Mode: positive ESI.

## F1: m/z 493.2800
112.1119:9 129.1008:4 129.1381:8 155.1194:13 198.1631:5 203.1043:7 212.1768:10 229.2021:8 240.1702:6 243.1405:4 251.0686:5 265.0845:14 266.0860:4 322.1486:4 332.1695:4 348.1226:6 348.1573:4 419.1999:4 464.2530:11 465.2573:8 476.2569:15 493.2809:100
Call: Tentatively O=C1C2c3cc(ccc3OC2c2ccc(O)cc2)C2CC(O)=NCCCN1CCCCNCCCN2 or a related isomer (C28H36N4O4, [M+H]+). Retention 2.5 min.
Structure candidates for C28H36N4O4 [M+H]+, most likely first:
O=C1C2c3cc(ccc3OC2c2ccc(O)cc2)C2CC(O)=NCCCN1CCCCNCCCN2, p=0.42
O=C1CC2NCCCNCCCCN(CCCN1)C(=O)C1c3c(cccc32)OC1c1ccc(O)cc1, p=0.13
O=C1CC2NCCCNCCCCN(CCCN1)C(=O)C=Cc1ccc(O)c(c1)Oc1ccc2cc1, p=0.06
something else, p=0.39
Annotated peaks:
112.1119 C7H14N+
129.1381 C7H17N2+
203.1043 C11H13N3O+•
229.2021 C11H25N4O+
240.1702 C12H22N3O2+
348.1226 C21H18NO4+
348.1573 C22H22NO3+
464.2530 C27H34N3O4+ loss of CH3N
476.2569 C28H34N3O4+ loss of NH3
493.2809 C28H37N4O4+ (precursor)

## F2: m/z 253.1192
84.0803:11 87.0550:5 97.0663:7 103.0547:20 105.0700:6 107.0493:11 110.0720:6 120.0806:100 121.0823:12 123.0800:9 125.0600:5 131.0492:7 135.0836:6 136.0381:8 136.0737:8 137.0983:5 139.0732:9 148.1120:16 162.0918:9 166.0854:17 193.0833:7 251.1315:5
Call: Tentatively Ser-phe, NC(CO)C(=O)NC(Cc1ccccc1)C(=O)O or a related isomer (C12H16N2O4, [M+H]+). Likely class: Carboxylic acids and derivatives. Retention 1.1 min.
Structure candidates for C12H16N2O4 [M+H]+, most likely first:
Ser-phe, NC(CO)C(=O)NC(Cc1ccccc1)C(=O)O, p=0.38
H-Phe-Ser-OH, NC(Cc1ccccc1)C(=O)NC(CO)C(=O)O, p=0.03
something else, p=0.59
Annotated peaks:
84.0803 C5H10N+
87.0550 C3H7N2O+
103.0547 C8H7+
105.0700 C8H9+
107.0493 C7H7O+
120.0806 C8H10N+
123.0800 C8H11O+
125.0600 C7H9O2+
131.0492 C9H7O+
136.0381 C7H6NO2+
148.1120 C10H14N+
162.0918 C10H12NO+ loss of C2H5NO3
166.0854 C9H12NO2+ loss of C3H5NO2

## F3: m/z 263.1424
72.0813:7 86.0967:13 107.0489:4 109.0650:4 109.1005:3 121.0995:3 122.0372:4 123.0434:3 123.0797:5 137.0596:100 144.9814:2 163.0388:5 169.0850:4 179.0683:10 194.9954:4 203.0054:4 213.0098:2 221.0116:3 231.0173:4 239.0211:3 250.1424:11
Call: Tentatively H-Ile-Met-OH, CCC(C)C(N)C(=O)NC(CCSC)C(=O)O or a related isomer (C11H22N2O3S, [M+H]+). Likely class: Carboxylic acids and derivatives. A better scan would help confirm this. Retention 1.7 min.
Annotated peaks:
72.0813 C4H10N+
86.0967 C5H12N+
109.0650 C7H9O+
123.0797 C8H11O+
137.0596 C8H9O2+
169.0850 C9H13O3+ loss of C2H10N2S

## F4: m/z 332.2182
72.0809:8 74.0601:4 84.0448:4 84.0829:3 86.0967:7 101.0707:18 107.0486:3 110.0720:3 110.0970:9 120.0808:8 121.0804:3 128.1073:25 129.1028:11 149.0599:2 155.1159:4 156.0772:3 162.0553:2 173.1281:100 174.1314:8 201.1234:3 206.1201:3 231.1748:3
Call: Likely formula C15H29N3O5 ([M+H]+, ion C15H30N3O5+). Retention 2.7 min.
Structure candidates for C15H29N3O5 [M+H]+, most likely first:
Thr-Val-Ile, CCC(C)C(NC(=O)C(NC(=O)C(N)C(C)O)C(C)C)C(=O)O, p=0.19
Thr-Val-Leu, CC(C)CC(NC(=O)C(NC(=O)C(N)C(C)O)C(C)C)C(=O)O, p=0.17
something else, p=0.64
Annotated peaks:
72.0809 C4H10N+
74.0601 C3H8NO+
84.0448 C4H6NO+
86.0967 C5H12N+
101.0707 C4H9N2O+
110.0970 C7H12N+
120.0808 C8H10N+
128.1073 C7H14NO+
129.1028 C6H13N2O+
173.1281 C8H17N2O2+

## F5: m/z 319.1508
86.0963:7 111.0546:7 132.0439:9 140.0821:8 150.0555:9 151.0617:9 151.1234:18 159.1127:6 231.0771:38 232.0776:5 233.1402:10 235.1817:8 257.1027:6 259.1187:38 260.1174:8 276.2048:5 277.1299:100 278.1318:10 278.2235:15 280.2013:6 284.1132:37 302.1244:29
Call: Ion formula probably C14H19N6O3+. A better scan would help confirm this. Retention 2.7 min.
Annotated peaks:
86.0963 C5H12N+
111.0546 C5H7N2O+
132.0439 C8H6NO+
140.0821 C6H10N3O+
150.0555 C8H8NO2+
151.0617 C6H7N4O+
151.1234 C9H15N2+
159.1127 C7H15N2O2+
231.0771 C12H11N2O3+ loss of C2H8N4
233.1402 C12H17N4O+ loss of C2H2N2O2
257.1027 C13H13N4O2+ loss of CH6N2O
259.1187 C13H15N4O2+ loss of CH4N2O
277.1299 C13H17N4O3+ loss of CH2N2
284.1132 C14H14N5O2+ loss of H2O + NH3
302.1244 C14H16N5O3+ loss of NH3

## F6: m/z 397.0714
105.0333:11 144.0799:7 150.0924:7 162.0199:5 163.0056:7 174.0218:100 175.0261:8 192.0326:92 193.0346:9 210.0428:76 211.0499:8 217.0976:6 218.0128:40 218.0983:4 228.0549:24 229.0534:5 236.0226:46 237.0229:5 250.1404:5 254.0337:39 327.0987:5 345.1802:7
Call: By mass alone: 150.0924 C9H12NO+. Ranked ion formulas (unconfirmed): C16H17N2O8S+ (score 0.19, explains 95%). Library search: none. Retention 2.0 min.

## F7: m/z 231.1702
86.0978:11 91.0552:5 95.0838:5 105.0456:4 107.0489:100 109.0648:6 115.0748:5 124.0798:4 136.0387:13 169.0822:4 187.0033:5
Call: Likely formula C11H22N2O3 ([M+H]+, ion C11H23N2O3+). Likely class: Carboxylic acids and derivatives. A better scan would help confirm this. Retention 1.1 min.
Structure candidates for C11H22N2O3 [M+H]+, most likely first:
H-Ile-Val-OH, CCC(C)C(N)C(=O)NC(C(=O)O)C(C)C, p=0.11
2-[(2-amino-3-methylpentanoyl)amino]pentanoic acid, CCCC(NC(=O)C(N)C(C)CC)C(=O)O (in silico), p=0.05
Leucylvaline, CC(C)CC(N)C(=O)NC(C(=O)O)C(C)C, p=0.03
something else, p=0.81
Annotated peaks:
91.0552 C7H7+
105.0456 C6H5N2+
107.0489 C7H7O+
109.0648 C7H9O+
115.0748 C6H11O2+

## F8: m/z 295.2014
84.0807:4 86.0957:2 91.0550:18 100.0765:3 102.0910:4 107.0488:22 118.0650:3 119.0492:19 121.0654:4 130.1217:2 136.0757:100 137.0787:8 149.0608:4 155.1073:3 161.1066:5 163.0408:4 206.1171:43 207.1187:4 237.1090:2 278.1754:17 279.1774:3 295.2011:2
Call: Ion formula C16H27N2O3+; adduct and structure open. A better scan would help confirm this. Retention 2.6 min.
Annotated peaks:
91.0550 C7H7+
107.0488 C7H7O+
119.0492 C8H7O+
121.0654 C8H9O+
136.0757 C8H10NO+
161.1066 C10H13N2+
206.1171 C12H16NO2+ loss of C4H11NO
278.1754 C16H24NO3+ loss of NH3
295.2011 C16H27N2O3+ (precursor)

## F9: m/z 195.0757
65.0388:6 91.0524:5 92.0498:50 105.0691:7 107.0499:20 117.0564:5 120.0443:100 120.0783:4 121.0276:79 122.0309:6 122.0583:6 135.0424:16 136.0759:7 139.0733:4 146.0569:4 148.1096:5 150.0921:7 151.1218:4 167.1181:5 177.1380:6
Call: [M+H]+ of C9H10N2O3, probably 4-Aminohippuric acid, Nc1ccc(C(=O)NCC(=O)O)cc1. Likely class: Benzene and substituted derivatives. Retention 0.9 min.
Structure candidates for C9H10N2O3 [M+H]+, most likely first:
4-Aminohippuric acid, Nc1ccc(C(=O)NCC(=O)O)cc1, p=0.79
something else, p=0.21
Annotated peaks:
65.0388 C5H5+
92.0498 C6H6N+ (*c1ccc(N)cc1)
105.0691 C8H9+ loss of CH2N2O3
107.0499 C7H7O+ loss of C2H4N2O2
120.0443 C7H6NO+ (*C(=O)c1ccc(N)cc1)
121.0276 C7H5O2+ loss of C2H6N2O
136.0759 C8H10NO+ loss of CHNO2

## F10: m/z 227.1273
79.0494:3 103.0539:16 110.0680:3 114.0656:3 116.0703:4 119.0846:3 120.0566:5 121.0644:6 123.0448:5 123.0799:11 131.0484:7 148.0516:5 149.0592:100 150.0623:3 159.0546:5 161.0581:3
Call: Likely formula C12H18O4 ([M+H]+, ion C12H19O4+). Retention 2.2 min.
Annotated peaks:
103.0539 C8H7+
121.0644 C8H9O+
123.0799 C8H11O+
131.0484 C9H7O+ loss of C3H12O3
149.0592 C9H9O2+ loss of C3H10O2

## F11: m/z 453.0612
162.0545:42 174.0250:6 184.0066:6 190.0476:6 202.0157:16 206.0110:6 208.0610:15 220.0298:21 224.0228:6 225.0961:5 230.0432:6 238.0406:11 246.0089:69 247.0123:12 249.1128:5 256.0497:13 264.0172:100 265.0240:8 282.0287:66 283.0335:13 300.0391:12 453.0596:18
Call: Ranked ion formulas (unconfirmed): C18H17N2O10S+ (score 0.15, explains 100%). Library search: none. Retention 2.4 min.

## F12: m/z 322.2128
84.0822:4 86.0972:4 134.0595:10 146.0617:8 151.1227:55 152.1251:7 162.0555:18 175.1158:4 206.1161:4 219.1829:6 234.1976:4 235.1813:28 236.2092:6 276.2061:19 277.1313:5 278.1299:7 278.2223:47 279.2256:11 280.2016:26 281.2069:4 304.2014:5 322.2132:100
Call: Ion formula probably C17H28N3O3+. A better scan would help confirm this. Retention 2.6 min.
Annotated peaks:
86.0972 C5H12N+
134.0595 C8H8NO+
151.1227 C9H15N2+
162.0555 C9H8NO2+
206.1161 C12H16NO2+
235.1813 C14H23N2O+ loss of C3H5NO2
276.2061 C16H26N3O+ loss of CH2O2
278.2223 C16H28N3O+ loss of CO2
280.2016 C15H26N3O2+ loss of C2H2O
304.2014 C17H26N3O2+ loss of H2O
322.2132 C17H28N3O3+ (precursor)

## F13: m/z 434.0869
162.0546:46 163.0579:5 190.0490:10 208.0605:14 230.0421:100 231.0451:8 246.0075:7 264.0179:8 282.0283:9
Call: Ranked ion formulas (unconfirmed): C15H20N3O10S+ (score 0.42, explains 100%). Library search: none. Retention 2.3 min.

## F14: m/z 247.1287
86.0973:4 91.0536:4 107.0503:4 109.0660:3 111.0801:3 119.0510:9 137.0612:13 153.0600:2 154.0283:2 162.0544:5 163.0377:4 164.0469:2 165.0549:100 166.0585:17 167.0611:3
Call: Ion formula probably C10H19N2O5+. A better scan would help confirm this. Retention 1.0 min.
Structure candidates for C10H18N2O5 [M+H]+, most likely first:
aspartylleucine, CC(C)CC(NC(=O)C(N)CC(=O)O)C(=O)O, p=0.14
Asp-Ile, CCC(C)C(NC(=O)C(N)CC(=O)O)C(=O)O, p=0.05
2-[(2-amino-3-carboxypropanoyl)amino]hexanoic acid, CCCCC(NC(=O)C(N)CC(=O)O)C(=O)O, p=0.03
Leu-Asp, CC(C)CC(N)C(=O)NC(CC(=O)O)C(=O)O, p=0.03
something else, p=0.75
Annotated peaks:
91.0536 C7H7+
162.0544 C9H8NO2+ loss of CH11NO3
165.0549 C9H9O3+ loss of CH10N2O2

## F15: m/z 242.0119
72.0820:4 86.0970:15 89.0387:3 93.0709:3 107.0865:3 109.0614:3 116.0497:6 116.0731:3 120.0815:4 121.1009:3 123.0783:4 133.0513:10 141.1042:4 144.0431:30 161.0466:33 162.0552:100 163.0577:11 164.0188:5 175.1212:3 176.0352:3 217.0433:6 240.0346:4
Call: Precursor loses SO3 to 162.0552. Ranked ion formulas (unconfirmed): C9H8NO5S+ (score 0.85, explains 48%). The first would be C9H7NO5S as [M+H]+. If C9H8NO5S+: main product ions: 162.0552 C9H8NO2+, 144.0431 C9H6NO+, 116.0497 C8H6N+. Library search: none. Retention 2.5 min.

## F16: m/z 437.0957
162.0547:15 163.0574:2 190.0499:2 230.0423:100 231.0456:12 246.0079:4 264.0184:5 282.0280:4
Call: Ion formula probably C20H18N2NaO8+. Retention 2.3 min.
Annotated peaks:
162.0547 C9H8NO2+
230.0423 C10H9NNaO4+

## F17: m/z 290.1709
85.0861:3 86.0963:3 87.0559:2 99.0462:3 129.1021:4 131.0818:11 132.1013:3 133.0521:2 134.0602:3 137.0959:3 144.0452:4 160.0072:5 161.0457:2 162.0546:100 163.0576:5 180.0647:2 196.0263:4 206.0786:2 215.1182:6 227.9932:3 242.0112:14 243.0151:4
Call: Likely formula C12H23N3O5 ([M+H]+, ion C12H24N3O5+). Retention 1.2 min.
Structure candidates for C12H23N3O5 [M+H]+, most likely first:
Ser-Ala-Ile, CCC(C)C(NC(=O)C(C)NC(=O)C(N)CO)C(=O)O, p=0.06
Ser-Ala-Leu, CC(C)CC(NC(=O)C(C)NC(=O)C(N)CO)C(=O)O, p=0.05
something else, p=0.89
Annotated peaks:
129.1021 C6H13N2O+
131.0818 C5H11N2O2+
162.0546 C9H8NO2+

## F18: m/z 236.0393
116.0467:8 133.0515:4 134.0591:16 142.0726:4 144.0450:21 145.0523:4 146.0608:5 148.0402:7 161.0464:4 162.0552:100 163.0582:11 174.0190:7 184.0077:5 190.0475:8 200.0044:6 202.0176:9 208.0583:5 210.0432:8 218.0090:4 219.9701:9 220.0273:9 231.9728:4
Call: Ranked ion formulas (unconfirmed): C11H10NO3S+ (score 0.16, explains 53%). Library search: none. Retention 2.3 min.

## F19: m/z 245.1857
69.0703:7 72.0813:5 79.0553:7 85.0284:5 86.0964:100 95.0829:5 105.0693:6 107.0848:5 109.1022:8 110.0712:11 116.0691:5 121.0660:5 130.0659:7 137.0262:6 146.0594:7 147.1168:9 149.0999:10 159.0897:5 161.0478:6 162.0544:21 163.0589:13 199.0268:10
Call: Likely formula C12H24N2O3 ([M+H]+, ion C12H25N2O3+). Retention 2.5 min.
Annotated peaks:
69.0703 C5H9+
72.0813 C4H10N+
79.0553 C6H7+
85.0284 C4H5O2+
86.0964 C5H12N+
105.0693 C8H9+
107.0848 C8H11+
109.1022 C8H13+
130.0659 C9H8N+
147.1168 C11H15+ loss of CH10N2O3

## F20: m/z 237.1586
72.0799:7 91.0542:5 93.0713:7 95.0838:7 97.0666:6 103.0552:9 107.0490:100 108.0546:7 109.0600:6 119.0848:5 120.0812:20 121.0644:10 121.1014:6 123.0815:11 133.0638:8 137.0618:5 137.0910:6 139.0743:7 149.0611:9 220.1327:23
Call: [M+H]+ of C13H20N2O2, probably N-(4-aminobutyl)-3-(4-hydroxyphenyl)propanimidic acid, NCCCCNC(=O)CCc1ccc(O)cc1. Retention 1.0 min.
Structure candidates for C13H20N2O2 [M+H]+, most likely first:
N-(4-aminobutyl)-3-(4-hydroxyphenyl)propanimidic acid, NCCCCNC(=O)CCc1ccc(O)cc1, p=0.71
something else, p=0.29
Annotated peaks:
72.0799 C4H10N+ (*CCCCN)
91.0542 C7H7+ benzyl/tropylium
103.0552 C8H7+
107.0490 C7H7O+ hydroxybenzyl
119.0848 C9H11+
120.0812 C8H10N+
121.0644 C8H9O+ (*CCc1ccc(O)cc1)
121.1014 C9H13+
123.0815 C8H11O+ (*CCc1ccc(O)cc1)
133.0638 C9H9O+
139.0743 C8H11O2+ loss of C5H10N2
220.1327 C13H18NO2+ loss of NH3

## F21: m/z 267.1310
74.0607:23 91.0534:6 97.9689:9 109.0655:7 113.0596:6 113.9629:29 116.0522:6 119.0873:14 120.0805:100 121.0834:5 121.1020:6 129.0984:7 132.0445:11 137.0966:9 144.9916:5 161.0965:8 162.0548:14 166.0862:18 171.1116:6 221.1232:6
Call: By mass alone: 137.0966 C9H13O+, 109.0655 C7H9O+, 74.0607 C3H8NO+. No confident formula. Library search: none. Retention 1.4 min.

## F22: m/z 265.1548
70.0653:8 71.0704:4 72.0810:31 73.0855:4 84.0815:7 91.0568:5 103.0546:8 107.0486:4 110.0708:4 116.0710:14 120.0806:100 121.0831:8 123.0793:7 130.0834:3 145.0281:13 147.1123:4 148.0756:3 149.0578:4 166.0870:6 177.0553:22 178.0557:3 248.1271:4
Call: [M+H]+ of C14H20N2O3; probably Phenylalanylvaline, CC(C)C(NC(=O)C(N)Cc1ccccc1)C(=O)O or a near isomer. Retention 2.6 min.
Structure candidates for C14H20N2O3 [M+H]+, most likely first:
Phenylalanylvaline, CC(C)C(NC(=O)C(N)Cc1ccccc1)C(=O)O, p=0.47
something else, p=0.53
Annotated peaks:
70.0653 C4H8N+
72.0810 C4H10N+
84.0815 C5H10N+
103.0546 C8H7+
107.0486 C7H7O+
116.0710 C5H10NO2+
120.0806 C8H10N+
123.0793 C8H11O+
145.0281 C9H5O2+
166.0870 C9H12NO2+ loss of C5H9NO
177.0553 C10H9O3+ loss of C4H12N2

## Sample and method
Organism: Mus musculus
Acquired on: maXis
Preparation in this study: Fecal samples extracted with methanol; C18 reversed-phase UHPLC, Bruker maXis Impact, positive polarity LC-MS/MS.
Extract: methanol
Method: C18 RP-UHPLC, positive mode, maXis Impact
Material: feces
Study: SEED Mouse Fecal
